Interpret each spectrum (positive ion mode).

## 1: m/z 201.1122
strong (>30%): 123.0806 [C8H11O+ loss of C2H6O3] 143.0706 [C7H11O3+ loss of C3H6O] 145.1016 151.0757 [C9H11O2+ loss of CH6O2] 159.1172 201.1120 [C10H17O4+ (precursor)]
medium (5-30%): 79.0544 [C6H7+] 81.0700 [C6H9+] 93.0700 [C7H9+] 95.0858 [C7H11+] 97.0649 [C6H9O+] 105.0702 [C8H9+ loss of C2H8O4] 131.0858 143.0857 159.0808 173.0963 173.1327 183.1170
Ion formula probably C10H17O4+. (p = 0.83). Observed at 197 s.

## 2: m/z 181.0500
strong (>30%): 181.0498 [C9H9O4+ (precursor)]
medium (5-30%): 85.0286 [C4H5O2+ loss of C5H4O2] 93.0701 [C7H9+ loss of C2O4] 95.0493 [C6H7O+ loss of C3H2O3] 121.1013 135.0806 171.0655
weak (<5%): 82.0416 97.0650 [C6H9O+ loss of C3O3] 107.0857 110.0364 [C6H6O2+•] 111.0443 [C6H7O2+ loss of C3H2O2] 121.0649 125.0599 [C7H9O2+ loss of C2O2] 138.0313 [C7H6O3+•] 142.0262 [C6H6O4+•] 153.0550 [C8H9O3+ loss of CO] 163.1119
The ion is C9H9O4+. (p = 0.99). Observed at 180 s.

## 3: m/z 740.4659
strong (>30%): 89.0600 [C4H9O2+] 133.0862 [C6H13O3+]
medium (5-30%): 87.0443 [C4H7O2+] 177.1125 [C8H17O4+]
[M+NH4]+ of C32H66O17, probably HO-PEG16-OH, OCCOCCOCCOCCOCCOCCOCCOCCOCCOCCOCCOCCOCCOCCOCCOCCO. Likely class: Organooxygen compounds. (p = 0.84). Observed at 187 s.
Chance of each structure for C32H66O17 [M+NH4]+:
  84% HO-PEG16-OH, OCCOCCOCCOCCOCCOCCOCCOCCOCCOCCOCCOCCOCCOCCOCCOCCO
  16% other

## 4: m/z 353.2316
strong (>30%): 353.2306 [C18H34NaO5+ (precursor)]
medium (5-30%): 109.1013 [C8H13+] 119.0858 [C9H11+] 335.1838 335.2198 [C18H32NaO4+ loss of H2O]
weak (<5%): 81.0701 [C6H9+] 93.0702 [C7H9+] 95.0859 [C7H11+] 99.0442 [C5H7O2+] 107.0857 [C8H11+] 109.0650 [C7H9O+] 111.0807 [C7H11O+] 123.0806 [C8H11O+] 149.0966 [C10H13O+] 165.0918 [C10H13O2+] 193.1227 [C12H17O2+] 237.1098 [C11H18NaO4+] 295.1507 [C14H24NaO5+ loss of C4H10]
Ion formula probably C18H34NaO5+. (p = 0.61). Observed at 200 s.

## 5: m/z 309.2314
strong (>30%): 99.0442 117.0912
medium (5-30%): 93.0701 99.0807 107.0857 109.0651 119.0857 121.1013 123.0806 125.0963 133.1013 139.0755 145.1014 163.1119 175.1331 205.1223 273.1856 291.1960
Fragments with one fitting formula: 145.1014 C11H13+, 133.1013 C10H13+, 121.1013 C9H13+, 119.0857 C9H11+, 117.0912 C6H13O2+, 109.0651 C7H9O+, 107.0857 C8H11+, 99.0807 C6H11O+, 99.0442 C5H7O2+, 93.0701 C7H9+. Formula: undetermined. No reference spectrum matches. Observed at 198 s.

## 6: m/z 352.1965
strong (>30%): 83.0493 [C5H7O+] 97.1015 [C7H13+] 99.0443 [C5H7O2+] 107.0858 [C8H11+] 111.0442 [C6H7O2+] 125.0963 [C8H13O+] 129.0552 [C6H9O3+] 189.1128 [C9H17O4+] 236.1397 299.1491 [C15H23O6+ loss of 2 H2O + NH3] 317.1606 [C15H25O7+ loss of H2O + NH3] 334.1689 334.2070
medium (5-30%): 93.0699 [C7H9+] 100.0475 109.0649 [C7H9O+] 294.1786 316.1972
Ion formula probably C15H30NO8+. This ion alone may not settle the call. (p = 0.86). Observed at 187 s.

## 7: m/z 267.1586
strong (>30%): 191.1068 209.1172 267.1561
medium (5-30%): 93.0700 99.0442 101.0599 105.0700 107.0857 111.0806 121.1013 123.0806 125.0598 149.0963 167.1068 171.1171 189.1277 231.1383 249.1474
Neutral losses: H2O to 249.1474, 2 H2O to 231.1383, C6H10O4 to 121.1013. Fragments with one fitting formula: 149.0963 C10H13O+, 125.0598 C7H9O2+, 123.0806 C8H11O+, 121.1013 C9H13+, 111.0806 C7H11O+, 107.0857 C8H11+, 105.0700 C8H9+, 101.0599 C5H9O2+, 99.0442 C5H7O2+, 93.0700 C7H9+. Formula: undetermined. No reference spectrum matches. Observed at 181 s.

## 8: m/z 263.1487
strong (>30%): 113.0598 [C6H9O2+]
medium (5-30%): 93.0700 [C7H9+] 95.0492 [C6H7O+] 99.0444 [C5H7O2+] 109.0648 [C7H9O+] 119.0856 [C9H11+] 123.0805 [C8H11O+] 133.1012 [C10H13+] 135.0805 [C9H11O+] 149.0968 [C10H13O+] 151.0752 [C9H11O2+] 157.1018 161.0964 [C11H13O+] 175.1119 185.1326 203.1066 245.1175 245.1540
Ion C12H23O6+, likely [M+H]+ of C12H22O6; structure open. (p = 0.78). Observed at 183 s.

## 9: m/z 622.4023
strong (>30%): 89.0599 [C4H9O2+] 103.0755 [C5H11O2+] 133.0862 [C6H13O3+]
medium (5-30%): 87.0444 [C4H7O2+] 103.0393 [C4H7O3+] 117.0912 [C6H13O2+] 147.1019 [C7H15O3+] 177.1123 [C8H17O4+] 582.3210 605.3722 622.3959 [C27H60NO14+ (precursor)]
weak (<5%): 131.0707 [C6H11O3+] 582.8220
Tentatively COCCOCCOCCOCCOCCOCCOCCOCCOCCOCCOCCOCCOCCO (C27H56O14, [M+NH4]+). Likely class: Organooxygen compounds. (p = 0.63). Observed at 191 s.
Chance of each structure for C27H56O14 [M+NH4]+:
  63% COCCOCCOCCOCCOCCOCCOCCOCCOCCOCCOCCOCCOCCO
  37% other

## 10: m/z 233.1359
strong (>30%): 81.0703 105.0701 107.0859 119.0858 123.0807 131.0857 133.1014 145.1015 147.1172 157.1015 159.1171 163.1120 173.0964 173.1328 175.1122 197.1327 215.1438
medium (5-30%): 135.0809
Fragments with one fitting formula: 173.1328 C13H17+, 159.1171 C12H15+, 157.1015 C12H13+, 147.1172 C11H15+, 145.1015 C11H13+, 133.1014 C10H13+, 131.0857 C10H11+, 119.0858 C9H11+, 107.0859 C8H11+, 105.0701 C8H9+, 81.0703 C6H9+. Formula: undetermined. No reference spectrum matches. Observed at 195 s.

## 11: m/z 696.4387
strong (>30%): 89.0599 [C4H9O2+] 133.0861 [C6H13O3+]
medium (5-30%): 87.0443 [C4H7O2+] 177.1124 [C8H17O4+]
[M+NH4]+ of C30H62O16, probably HO-PEG15-OH, OCCOCCOCCOCCOCCOCCOCCOCCOCCOCCOCCOCCOCCOCCOCCO. (p = 0.89). Observed at 184 s.
Chance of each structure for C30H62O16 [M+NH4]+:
  89% HO-PEG15-OH, OCCOCCOCCOCCOCCOCCOCCOCCOCCOCCOCCOCCOCCOCCOCCO
  11% other

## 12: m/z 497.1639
strong (>30%): 151.0393 [C8H7O3+] 349.1841
medium (5-30%): 169.0498 [C8H9O4+] 185.0812 [C9H13O4+] 295.0818 [C14H15O7+]
weak (<5%): 125.0599 [C7H9O2+]
[M+H]+ of C23H28O12; a weak lead is COc1cc(C(=O)OCC2OC(Oc3cc(OC)c(OC)c(OC)c3)C(O)C(O)C2O)ccc1O or something close to it. Likely class: Tannins. (p = 0.51). Observed at 201 s.
Chance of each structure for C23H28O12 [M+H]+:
  51% COc1cc(C(=O)OCC2OC(Oc3cc(OC)c(OC)c(OC)c3)C(O)C(O)C2O)ccc1O
  49% other

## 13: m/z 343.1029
strong (>30%): 181.0498 [C9H9O4+]
medium (5-30%): 81.0338 [C5H5O+] 109.0286 [C6H5O2+] 140.0470 155.0706 [C8H11O3+] 325.0924 [C15H17O8+ loss of H2O]
weak (<5%): 85.0287 [C4H5O2+]
[M+H-H2O]+ of C15H20O10; a weak lead is COc1cc(C(=O)OCC2OC(O)C(O)C(O)C2O)cc(OC)c1O or something close to it. Likely class: Tannins. (p = 0.59). Observed at 196 s.
Chance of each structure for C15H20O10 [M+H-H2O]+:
  59% COc1cc(C(=O)OCC2OC(O)C(O)C(O)C2O)cc(OC)c1O
  5% Benzoic acid + 1O, 2MeO, O-Hex, COc1cc(C(=O)OC2OC(CO)C(O)C(O)C2O)cc(OC)c1O
  36% other

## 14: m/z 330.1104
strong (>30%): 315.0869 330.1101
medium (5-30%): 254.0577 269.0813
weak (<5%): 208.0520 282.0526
Reads as metal adduct ion. (p = 0.59). Observed at 185 s.

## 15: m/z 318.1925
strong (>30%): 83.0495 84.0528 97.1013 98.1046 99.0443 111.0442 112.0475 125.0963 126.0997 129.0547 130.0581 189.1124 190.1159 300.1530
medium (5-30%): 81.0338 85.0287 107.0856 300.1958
Fragments with one fitting formula: 129.0547 C6H9O3+, 125.0963 C8H13O+, 111.0442 C6H7O2+, 107.0856 C8H11+, 99.0443 C5H7O2+, 97.1013 C7H13+, 85.0287 C4H5O2+, 83.0495 C5H7O+, 81.0338 C5H5O+. Formula: undetermined. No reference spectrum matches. Observed at 186 s.

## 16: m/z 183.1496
strong (>30%): 95.0493 [C6H7O+ loss of C4H12N2] 123.0442 123.0806 [C8H11O+ loss of C2H8N2] 151.0756 155.0706 156.1386 [C9H18NO+ loss of HCN]
medium (5-30%): 81.0701 [C6H9+] 85.0649 [C5H9O+ loss of C5H10N2] 95.0857 [C7H11+ loss of C3H8N2O] 97.0649 [C6H9O+ loss of C4H10N2] 99.0442 105.0701 [C8H9+ loss of C2H10N2O] 119.0856 [C9H11+ loss of CH8N2O] 125.0599 137.0963 [C9H13O+ loss of CH6N2] 140.0470 155.1069 165.0912
Ion C10H19N2O+, likely [M+H]+ of C10H18N2O; structure open. A better scan would help confirm this. (p = 0.78). Observed at 196 s.

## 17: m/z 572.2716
strong (>30%): 167.0705 [C9H11O3+]
medium (5-30%): 131.0493 [C9H7O+] 161.0599 [C10H9O2+] 163.0756 [C10H11O2+] 181.0861 [C10H13O3+] 193.0861 [C11H13O3+] 355.1544 387.1806 405.1913 [C22H29O7+]
[M+NH4]+ of C27H38O12; a weak lead is Ssioriside, COc1cc(CC(CO)C(COC2OCC(O)C(O)C2O)Cc2cc(OC)c(O)c(OC)c2)cc(OC)c1O or something close to it. Likely class: Lignan glycosides. (p = 0.69). Observed at 181 s.
Chance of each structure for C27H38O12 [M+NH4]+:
  69% Ssioriside, COc1cc(CC(CO)C(COC2OCC(O)C(O)C2O)Cc2cc(OC)c(O)c(OC)c2)cc(OC)c1O
  31% other

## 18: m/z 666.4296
strong (>30%): 89.0599 [C4H9O2+] 103.0755 [C5H11O2+] 133.0860 [C6H13O3+]
medium (5-30%): 87.0443 [C4H7O2+] 103.0390 [C4H7O3+] 117.0913 [C6H13O2+] 147.1013 [C7H15O3+] 177.1125 [C8H17O4+] 626.3466
weak (<5%): 625.4178
[M+NH4]+ of C29H60O15, probably COCCOCCOCCOCCOCCOCCOCCOCCOCCOCCOCCOCCOCCOCCO. Likely class: Organooxygen compounds. (p = 0.70). Observed at 195 s.
Chance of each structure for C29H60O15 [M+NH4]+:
  70% COCCOCCOCCOCCOCCOCCOCCOCCOCCOCCOCCOCCOCCOCCO
  30% other

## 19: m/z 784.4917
strong (>30%): 89.0599 [C4H9O2+] 133.0862 [C6H13O3+]
medium (5-30%): 87.0443 [C4H7O2+] 177.1126 [C8H17O4+]
weak (<5%): 131.0704 [C6H11O3+]
[M+NH4]+ of C34H70O18, probably HO-PEG17-OH, OCCOCCOCCOCCOCCOCCOCCOCCOCCOCCOCCOCCOCCOCCOCCOCCOCCO. Likely class: Organooxygen compounds. (p = 0.87). Observed at 191 s.
Chance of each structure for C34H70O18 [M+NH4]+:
  87% HO-PEG17-OH, OCCOCCOCCOCCOCCOCCOCCOCCOCCOCCOCCOCCOCCOCCOCCOCCOCCO
  13% other

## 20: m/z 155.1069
strong (>30%): 95.0857 [C7H11+ loss of C2H4O2] 109.1014 [C8H13+ loss of CH2O2] 113.9639 155.1068 [C9H15O2+ (precursor)]
medium (5-30%): 81.0702 [C6H9+ loss of C3H6O2] 85.0287 [C4H5O2+ loss of C5H10] 91.0544 [C7H7+ loss of C2H8O2] 93.0701 [C7H9+ loss of C2H6O2] 95.0493 [C6H7O+ loss of C3H8O] 97.0650 [C6H9O+ loss of C3H6O] 99.0442 [C5H7O2+ loss of C4H8] 99.0806 [C6H11O+ loss of C3H4O] 109.0650 [C7H9O+ loss of C2H6O] 119.0857 [C9H11+ loss of 2 H2O] 123.0442 127.1119 [C8H15O+ loss of CO] 131.9745 137.0963 [C9H13O+ loss of H2O]
Ion C9H15O2+, likely [M+H]+ of C9H14O2; structure open. (p = 0.84). Observed at 193 s.

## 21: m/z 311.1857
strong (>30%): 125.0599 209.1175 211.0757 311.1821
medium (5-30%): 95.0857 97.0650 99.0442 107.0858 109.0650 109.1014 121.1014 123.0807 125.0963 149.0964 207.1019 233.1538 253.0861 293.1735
Likely calcium adduct ion: CaC11H31N2O5+. (p = 0.59). Observed at 192 s.

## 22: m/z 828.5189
strong (>30%): 89.0600 [C4H9O2+] 133.0861 [C6H13O3+]
medium (5-30%): 87.0443 [C4H7O2+] 131.0705 [C6H11O3+] 151.0389 [C8H7O3+] 177.1125 [C8H17O4+]
Tentatively OCCOCCOCCOCCOCCOCCOCCOCCOCCOCCOCCOCCOCCOCCOCCOCCOCCOCCO (C36H74O19, [M+NH4]+). Likely class: Organooxygen compounds. (p = 0.69). Observed at 194 s.
Chance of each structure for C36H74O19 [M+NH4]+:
  69% OCCOCCOCCOCCOCCOCCOCCOCCOCCOCCOCCOCCOCCOCCOCCOCCOCCOCCO
  31% other

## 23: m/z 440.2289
strong (>30%): 167.0706 [C9H11O3+]
medium (5-30%): 107.0494 [C7H7O+] 161.0600 [C10H9O2+] 163.0757 [C10H11O2+] 181.0862 [C10H13O3+] 193.0863 [C11H13O3+] 355.1550 [C21H23O5+ loss of CH11NO3] 405.1921 [C22H29O7+ loss of H2O + NH3] 440.2319 [C22H34NO8+ (precursor)]
weak (<5%): 131.0493 [C9H7O+]
Tentatively 5,5'-Dimethoxysecoisolariciresinol, COc1cc(CC(CO)C(CO)Cc2cc(OC)c(O)c(OC)c2)cc(OC)c1O (C22H30O8, [M+NH4]+). Likely class: Dibenzylbutane lignans. (p = 0.54). Observed at 188 s.
Chance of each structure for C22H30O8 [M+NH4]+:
  54% 5,5'-Dimethoxysecoisolariciresinol, COc1cc(CC(CO)C(CO)Cc2cc(OC)c(O)c(OC)c2)cc(OC)c1O
  46% other

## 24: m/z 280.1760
strong (>30%): 113.0599 [C6H9O2+]
medium (5-30%): 108.0807 [C7H10N+] 125.0963 [C8H13O+] 151.0991 160.0753 161.0836 [C10H11NO+•] 179.0941 [C10H13NO2+•] 180.1018 [C10H14NO2+] 189.1130 [C9H17O4+ loss of C3H9NO2] 227.1279 [C12H19O4+ loss of 2 H2O + NH3] 245.1389 [C12H21O5+ loss of H2O + NH3] 262.1477 262.1813
weak (<5%): 95.0494 [C6H7O+] 107.0856 [C8H11+] 109.0650 [C7H9O+] 111.0801 [C7H11O+] 244.1407
Ion formula probably C12H26NO6+. (p = 0.51). Observed at 182 s.

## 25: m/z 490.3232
strong (>30%): 89.0599 [C4H9O2+] 103.0755 [C5H11O2+] 133.0861 [C6H13O3+] 147.1017 [C7H15O3+]
medium (5-30%): 85.0287 [C4H5O2+] 87.0444 [C4H7O2+] 103.0393 [C4H7O3+] 127.0393 [C6H7O3+] 145.0499 [C6H9O4+] 177.1125 [C8H17O4+] 473.2966 [C21H45O11+ loss of NH3]
weak (<5%): 490.3218 [C21H48NO11+ (precursor)]
[M+NH4]+ of C21H44O11, probably COCCOCCOCCOCCOCCOCCOCCOCCOCCOCCO. Likely class: Organooxygen compounds. (p = 0.75). Observed at 177 s.
Chance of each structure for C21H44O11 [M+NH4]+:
  75% COCCOCCOCCOCCOCCOCCOCCOCCOCCOCCO
  25% other

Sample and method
Species named by the depositors: Homo sapiens
Acquired on: Q Exactive
Material: surface swab
Setting: house
Extract: ethanol
Project: Homechem LCMS data
Tags: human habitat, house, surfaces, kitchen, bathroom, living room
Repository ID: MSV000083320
